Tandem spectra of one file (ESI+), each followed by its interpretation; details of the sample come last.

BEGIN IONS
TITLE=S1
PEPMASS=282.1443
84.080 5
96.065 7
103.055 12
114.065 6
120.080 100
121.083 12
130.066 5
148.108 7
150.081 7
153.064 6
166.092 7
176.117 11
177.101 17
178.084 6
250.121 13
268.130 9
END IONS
Best ion formula, uncertain: C13H20N3O4+. Another ion of the same compound would help confirm this. Retention time: 52 s.
Peak formulas, by exact mass: 178.084 = C10H12NO2+ | 177.101 = C10H13N2O+ | 176.117 = C10H14N3+ | 153.064 = C7H9N2O2+ | 120.080 = C8H10N+ | 114.065 = C4H8N3O+ | 84.080 = C5H10N+

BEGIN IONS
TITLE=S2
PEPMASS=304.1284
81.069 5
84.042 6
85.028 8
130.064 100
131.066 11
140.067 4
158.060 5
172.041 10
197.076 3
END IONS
Ion C15H18N3O4+, likely [M+H]+ of C15H17N3O4; structure open. This scan alone may not settle the call. Retention time: 129 s.
Chance of each structure for C15H17N3O4 [M+H]+: 32% indol-3-ylacetylglutamine, NC(=O)CCC(NC(=O)Cc1c[nH]c2ccccc12)C(=O)O | 3% NC(=O)CCC(NC(=O)Cc1cc2ccccc2[nH]1)C(=O)O | 65% other
Peak formulas, by exact mass: 130.064 = C9H8N+ | 85.028 = C4H5O2+ | 81.069 = C6H9+

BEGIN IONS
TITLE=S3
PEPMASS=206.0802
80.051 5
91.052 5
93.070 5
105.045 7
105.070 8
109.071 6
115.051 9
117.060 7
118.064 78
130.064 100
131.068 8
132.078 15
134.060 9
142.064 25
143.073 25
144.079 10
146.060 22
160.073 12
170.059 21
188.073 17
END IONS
Best ion formula, uncertain: C11H12NO3+. This scan alone may not settle the call. Retention time: 178 s.
Chance of each structure for C11H11NO3 [M+H]+: 30% N-Cinnamoylglycine, O=C(O)CNC(=O)C=Cc1ccccc1 | 70% other
Peak formulas, by exact mass: 170.059 = C11H8NO+ (loss of 2 H2O) | 144.079 = C10H10N+ (loss of CH2O3) | 143.073 = C10H9N+• | 142.064 = C10H8N+ (loss of CH2O2 + H2O) | 130.064 = C9H8N+ (loss of C2H4O3) | 118.064 = C8H8N+ (loss of C3H4O3) | 105.070 = C8H9+ | 93.070 = C7H9+

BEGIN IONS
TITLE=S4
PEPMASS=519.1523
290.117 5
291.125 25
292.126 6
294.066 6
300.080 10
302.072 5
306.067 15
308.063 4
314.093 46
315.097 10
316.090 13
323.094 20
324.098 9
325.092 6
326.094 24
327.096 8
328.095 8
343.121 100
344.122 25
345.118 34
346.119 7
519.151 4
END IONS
Ion C25H28ClN2O8+, likely [M+H]+ of C25H27ClN2O8; structure open. Retention time: 186 s.

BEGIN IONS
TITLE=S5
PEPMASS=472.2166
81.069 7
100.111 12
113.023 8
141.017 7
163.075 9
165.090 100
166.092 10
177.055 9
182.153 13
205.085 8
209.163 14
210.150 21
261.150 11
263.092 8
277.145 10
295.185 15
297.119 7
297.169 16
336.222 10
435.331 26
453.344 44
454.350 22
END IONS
Best ion formula, uncertain: C22H34NO10+. Retention time: 203 s.
Chance of each structure for C22H30O10 [M+NH4]+: 15% alpha-CEHC glucuronide, Cc1c(C)c2c(c(C)c1OC1OC(C(=O)O)C(O)C(O)C1O)CCC(C)(CCC(=O)O)O2 | 85% other
Peak formulas, by exact mass: 297.169 = C19H23NO2+• | 261.150 = C19H19N+• | 205.085 = C12H13O3+ | 182.153 = C11H20NO+ | 165.090 = C10H13O2+ | 163.075 = C10H11O2+ | 141.017 = C6H5O4+ | 113.023 = C5H5O3+ | 81.069 = C6H9+

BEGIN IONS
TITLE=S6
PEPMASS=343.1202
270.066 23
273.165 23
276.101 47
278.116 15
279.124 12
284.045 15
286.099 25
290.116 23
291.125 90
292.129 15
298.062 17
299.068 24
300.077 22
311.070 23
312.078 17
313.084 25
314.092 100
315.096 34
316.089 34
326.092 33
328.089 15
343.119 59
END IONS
Candidate ion formulas, none certain: C17H19N4O2S+ (68% of fragment height). Precursor loses NH3 to 326.092, C3H9N to 284.045. Retention time: 223 s.

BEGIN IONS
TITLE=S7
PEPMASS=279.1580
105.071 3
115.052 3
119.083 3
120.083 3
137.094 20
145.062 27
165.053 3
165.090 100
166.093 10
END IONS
Candidate ion formulas, none certain: C16H23O4+ (37% of fragment height). Retention time: 232 s.

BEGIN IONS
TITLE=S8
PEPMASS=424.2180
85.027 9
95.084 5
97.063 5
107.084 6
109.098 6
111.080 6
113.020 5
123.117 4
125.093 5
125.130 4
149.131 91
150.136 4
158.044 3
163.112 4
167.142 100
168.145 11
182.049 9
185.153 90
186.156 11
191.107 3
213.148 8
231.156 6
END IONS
Small ions: 167.142 C11H19O+, 149.131 C11H17+, 111.080 C7H11O+, 107.084 C8H11+, 85.027 C4H5O2+. Retention time: 248 s.

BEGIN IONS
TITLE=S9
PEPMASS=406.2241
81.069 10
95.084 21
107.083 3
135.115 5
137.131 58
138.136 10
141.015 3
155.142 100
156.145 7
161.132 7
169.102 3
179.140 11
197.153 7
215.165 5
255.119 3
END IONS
Small ions: 161.132 C12H17+, 155.142 C10H19O+, 137.131 C10H17+, 95.084 C7H11+, 81.069 C6H9+. Retention time: 278 s.

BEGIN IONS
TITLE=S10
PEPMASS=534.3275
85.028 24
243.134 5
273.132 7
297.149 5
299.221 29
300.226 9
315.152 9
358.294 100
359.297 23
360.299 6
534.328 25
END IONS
Precursor loses C6H8O6 to 358.294. Small ions: 85.028 C4H5O2+. Retention time: 313 s.

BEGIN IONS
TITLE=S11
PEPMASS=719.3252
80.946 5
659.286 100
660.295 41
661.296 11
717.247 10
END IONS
No annotation. Retention time: 487 s.

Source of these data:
Organism: Homo sapiens
Acquired on: maXis
Study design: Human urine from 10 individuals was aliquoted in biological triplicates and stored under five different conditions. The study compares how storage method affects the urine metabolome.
Sample metadata: material: urine; treatment: flash freeze
Data set: Urine Storage Study 5.16.22
Repository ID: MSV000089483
